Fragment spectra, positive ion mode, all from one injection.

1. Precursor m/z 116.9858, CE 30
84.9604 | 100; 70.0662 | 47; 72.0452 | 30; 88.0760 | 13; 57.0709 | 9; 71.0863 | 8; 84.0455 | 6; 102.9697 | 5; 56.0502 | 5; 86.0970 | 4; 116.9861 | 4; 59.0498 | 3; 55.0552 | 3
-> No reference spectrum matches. No formula scored well. Losses from the precursor: CH4O to 84.9604. Observed at 923 s.

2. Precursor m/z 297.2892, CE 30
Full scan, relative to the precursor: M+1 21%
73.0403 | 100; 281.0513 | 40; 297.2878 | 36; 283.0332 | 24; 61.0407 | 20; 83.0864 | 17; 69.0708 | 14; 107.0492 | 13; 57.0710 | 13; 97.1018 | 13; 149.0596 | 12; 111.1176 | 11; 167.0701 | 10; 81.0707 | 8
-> Tentative composition C18H37N2O+. Observed at 928 s.
Peak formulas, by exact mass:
  297.2878 C18H37N2O+ (precursor)
  111.1176 C8H15+
  107.0492 C7H7O+
  97.1018 C7H13+
  83.0864 C6H11+
  81.0707 C6H9+
  73.0403 C2H5N2O+
  69.0708 C5H9+
  57.0710 C4H9+
Candidates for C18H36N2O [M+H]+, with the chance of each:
  0.42 [(Z)-heptadec-8-enyl]urea, CCCCCCCCC=CCCCCCCCNC(N)=O
  0.58 none of these

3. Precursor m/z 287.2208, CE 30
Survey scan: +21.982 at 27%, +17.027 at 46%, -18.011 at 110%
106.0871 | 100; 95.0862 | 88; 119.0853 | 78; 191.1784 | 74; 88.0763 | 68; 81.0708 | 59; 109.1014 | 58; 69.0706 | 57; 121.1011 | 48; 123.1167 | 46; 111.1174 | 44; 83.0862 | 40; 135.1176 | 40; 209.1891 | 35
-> Ion C16H31O4+, likely [M+H]+ of C16H30O4; structure open. Observed at 929 s.
Peak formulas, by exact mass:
  135.1176 C10H15+
  123.1167 C9H15+
  121.1011 C9H13+
  119.0853 C9H11+
  111.1174 C8H15+
  109.1014 C8H13+
  95.0862 C7H11+
  83.0862 C6H11+
  81.0708 C6H9+
  69.0706 C5H9+

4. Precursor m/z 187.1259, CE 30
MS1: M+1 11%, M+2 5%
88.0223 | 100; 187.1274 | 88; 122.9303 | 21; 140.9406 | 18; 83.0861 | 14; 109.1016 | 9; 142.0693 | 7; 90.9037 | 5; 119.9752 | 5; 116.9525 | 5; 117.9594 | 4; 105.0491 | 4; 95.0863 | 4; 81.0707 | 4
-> [M+H]+ of C9H18N2S; best candidate, uncertain: 3-cyclohexyl-1,1-dimethylthiourea, CN(C)C(=S)NC1CCCCC1. Observed at 926 s.
Peak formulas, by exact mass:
  187.1274 C9H19N2S+ (precursor)
  142.0693 C7H12NS+
  109.1016 C8H13+
  105.0491 C3H9N2S+
  88.0223 C3H6NS+
  83.0861 C6H11+
Candidates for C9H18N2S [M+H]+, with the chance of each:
  0.62 3-cyclohexyl-1,1-dimethylthiourea, CN(C)C(=S)NC1CCCCC1
  0.38 none of these

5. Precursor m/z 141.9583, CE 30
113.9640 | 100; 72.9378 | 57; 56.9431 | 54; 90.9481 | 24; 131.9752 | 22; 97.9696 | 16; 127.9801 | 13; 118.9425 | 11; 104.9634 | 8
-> Likely inorganic or metal-containing ion. Observed at 929 s.

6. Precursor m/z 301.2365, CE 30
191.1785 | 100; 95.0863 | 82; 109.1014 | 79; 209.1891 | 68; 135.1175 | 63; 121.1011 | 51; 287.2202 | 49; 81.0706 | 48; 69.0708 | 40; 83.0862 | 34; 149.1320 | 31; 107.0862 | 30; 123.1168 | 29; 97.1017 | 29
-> Ion C17H33O4+, likely [M+H]+ of C17H32O4; structure open. Likely class: Fatty Acyls. Observed at 928 s.
Peak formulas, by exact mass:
  135.1175 C10H15+
  123.1168 C9H15+
  121.1011 C9H13+
  109.1014 C8H13+
  107.0862 C8H11+
  97.1017 C7H13+
  95.0863 C7H11+
  83.0862 C6H11+
  81.0706 C6H9+
  69.0708 C5H9+
Candidates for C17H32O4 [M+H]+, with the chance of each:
  0.15 Dimethyl Pentadecanedioate, COC(=O)CCCCCCCCCCCCCC(=O)OC
  0.85 none of these

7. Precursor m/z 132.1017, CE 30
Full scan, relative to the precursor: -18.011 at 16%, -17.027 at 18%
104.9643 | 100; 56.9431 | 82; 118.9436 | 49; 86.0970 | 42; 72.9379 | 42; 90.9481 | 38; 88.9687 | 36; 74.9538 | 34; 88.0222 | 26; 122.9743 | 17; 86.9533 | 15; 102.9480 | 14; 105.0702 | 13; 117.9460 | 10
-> The ion is C6H14NO2+. Much of the strong signal is not assigned to this ion. Observed at 927 s.

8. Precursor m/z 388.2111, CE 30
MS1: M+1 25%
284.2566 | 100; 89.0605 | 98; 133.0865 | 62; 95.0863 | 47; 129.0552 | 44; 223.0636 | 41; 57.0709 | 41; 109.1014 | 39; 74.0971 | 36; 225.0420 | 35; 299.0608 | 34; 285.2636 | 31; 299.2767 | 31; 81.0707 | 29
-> Tentative composition C22H30NO5+. Observed at 925 s.
Peak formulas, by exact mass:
  129.0552 C6H9O3+
  109.1014 C8H13+
  95.0863 C7H11+
  81.0707 C6H9+
  57.0709 C4H9+

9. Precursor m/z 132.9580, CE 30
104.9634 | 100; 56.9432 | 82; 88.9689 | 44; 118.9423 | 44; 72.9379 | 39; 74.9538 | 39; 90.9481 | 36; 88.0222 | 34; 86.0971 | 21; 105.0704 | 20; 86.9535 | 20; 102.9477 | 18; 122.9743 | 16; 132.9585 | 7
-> Likely inorganic or metal-containing ion. Observed at 927 s.

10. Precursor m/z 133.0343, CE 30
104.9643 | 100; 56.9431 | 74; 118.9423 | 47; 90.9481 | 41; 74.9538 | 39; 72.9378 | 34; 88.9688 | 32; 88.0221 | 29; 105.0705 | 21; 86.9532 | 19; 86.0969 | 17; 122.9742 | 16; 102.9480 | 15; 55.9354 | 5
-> Likely inorganic or metal-containing ion. Observed at 929 s.

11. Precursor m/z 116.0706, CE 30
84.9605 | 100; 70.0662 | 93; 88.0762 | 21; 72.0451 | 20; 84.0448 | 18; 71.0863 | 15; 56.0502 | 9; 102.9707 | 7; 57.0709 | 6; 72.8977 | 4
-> Tentative composition C5H10NO2+. This spectrum alone may not be enough to confirm it. Observed at 928 s.
Peak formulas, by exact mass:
  88.0762 C4H10NO+
  84.0448 C4H6NO+
  72.0451 C3H6NO+
  70.0662 C4H8N+
  57.0709 C4H9+
  56.0502 C3H6N+

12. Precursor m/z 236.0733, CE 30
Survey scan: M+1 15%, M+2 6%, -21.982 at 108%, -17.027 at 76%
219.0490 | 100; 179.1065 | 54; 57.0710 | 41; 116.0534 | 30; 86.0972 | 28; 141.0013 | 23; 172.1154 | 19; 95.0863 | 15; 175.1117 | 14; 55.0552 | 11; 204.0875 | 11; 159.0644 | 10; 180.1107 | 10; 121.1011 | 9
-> Tentative composition C12H14NO2S+. Observed at 923 s.
Peak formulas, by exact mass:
  219.0490 C12H11O2S+
  141.0013 C6H5O2S+
  121.1011 C9H13+
  95.0863 C7H11+
  57.0710 C4H9+
  55.0552 C4H7+

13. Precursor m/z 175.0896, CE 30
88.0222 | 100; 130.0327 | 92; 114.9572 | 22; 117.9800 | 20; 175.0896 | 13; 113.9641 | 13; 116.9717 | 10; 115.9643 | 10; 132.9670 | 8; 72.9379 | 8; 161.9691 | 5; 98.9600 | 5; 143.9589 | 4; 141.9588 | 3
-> [M+H]+ of C7H14N2OS; best candidate, uncertain: N,N-dimethylmorpholine-4-carbothioamide, CN(C)C(=S)N1CCOCC1. Observed at 927 s.
Peak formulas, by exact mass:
  175.0896 C7H15N2OS+ (precursor)
  130.0327 C5H8NOS+
  88.0222 C3H6NS+
Candidates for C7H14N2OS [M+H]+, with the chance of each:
  0.54 N,N-dimethylmorpholine-4-carbothioamide, CN(C)C(=S)N1CCOCC1
  0.46 none of these

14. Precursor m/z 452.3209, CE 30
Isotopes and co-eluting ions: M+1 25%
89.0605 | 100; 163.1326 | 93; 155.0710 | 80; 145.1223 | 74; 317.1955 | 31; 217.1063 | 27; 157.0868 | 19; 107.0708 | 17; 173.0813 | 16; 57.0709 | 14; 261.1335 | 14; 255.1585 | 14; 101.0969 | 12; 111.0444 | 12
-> Likely Bis[2-(2-butoxyethoxy)ethyl] hexandioate, CCCCOCCOCCOC(=O)CCCCC(=O)OCCOCCOCCCC (C22H42O8, [M+NH4]+). Observed at 930 s.
Peak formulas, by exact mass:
  173.0813 C8H13O4+
  163.1326 C8H19O3+ (piece *OCCOCCOCCCC)
  157.0868 C8H13O3+
  155.0710 C8H11O3+
  145.1223 C8H17O2+ (piece *CCOCCOCCCC)
  111.0444 C6H7O2+
  107.0708 C4H11O3+
  101.0969 C6H13O+ (piece *CCOCCCC)
  89.0605 C4H9O2+
  57.0709 C4H9+ (piece *CCCC)
Candidates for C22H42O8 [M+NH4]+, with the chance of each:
  0.70 Bis[2-(2-butoxyethoxy)ethyl] hexandioate, CCCCOCCOCCOC(=O)CCCCC(=O)OCCOCCOCCCC
  0.30 none of these

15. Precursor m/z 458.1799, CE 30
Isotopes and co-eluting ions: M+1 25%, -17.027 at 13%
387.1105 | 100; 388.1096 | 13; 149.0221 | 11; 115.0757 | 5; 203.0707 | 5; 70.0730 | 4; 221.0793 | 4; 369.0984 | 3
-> Ion C24H28NO8+, likely [M+NH4]+ of C24H24O8; structure open. Observed at 925 s.

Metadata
Sample origin: Homo sapiens
MS platform: Agilent 6545 QTOF
Extract: 80% methanol
Genotype: control (empty vector)
Material: breast cancer cells
Strain: MDA-MB-231
Sample: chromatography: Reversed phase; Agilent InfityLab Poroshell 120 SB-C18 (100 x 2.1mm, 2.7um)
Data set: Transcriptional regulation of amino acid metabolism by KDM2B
